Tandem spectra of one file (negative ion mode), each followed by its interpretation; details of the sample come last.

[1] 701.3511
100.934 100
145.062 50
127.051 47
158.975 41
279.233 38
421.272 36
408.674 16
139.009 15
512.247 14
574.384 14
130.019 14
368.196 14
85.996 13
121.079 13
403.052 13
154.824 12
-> Not annotated. The spectrum may be mixed. Elutes at 410 s. Collision energy 30.

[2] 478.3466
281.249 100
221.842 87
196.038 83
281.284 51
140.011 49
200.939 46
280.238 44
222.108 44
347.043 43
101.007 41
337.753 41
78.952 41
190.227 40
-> Tentative composition C25H49O8-. The selected precursor is its M+1 isotope peak. Elutes at 410 s. Collision energy 30.

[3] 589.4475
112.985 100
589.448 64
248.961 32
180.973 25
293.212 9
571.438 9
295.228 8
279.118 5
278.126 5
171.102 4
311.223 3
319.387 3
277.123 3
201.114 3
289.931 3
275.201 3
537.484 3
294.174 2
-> Tentative composition C36H61O6-. Another ion of the same compound would help confirm this. Much of the strong signal is not assigned to this ion. The spectrum may be mixed. Elutes at 411 s. Collision energy 30.

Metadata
Sample origin: Helicoverpa armigera
Mass spectrometer: Thermo Fusion Tribrid Orbitrap
Treatment: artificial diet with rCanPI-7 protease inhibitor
Time: early response (0.5-6 h)
Material: whole larvae
Medium: artificial diet
Method: negative mode
Sample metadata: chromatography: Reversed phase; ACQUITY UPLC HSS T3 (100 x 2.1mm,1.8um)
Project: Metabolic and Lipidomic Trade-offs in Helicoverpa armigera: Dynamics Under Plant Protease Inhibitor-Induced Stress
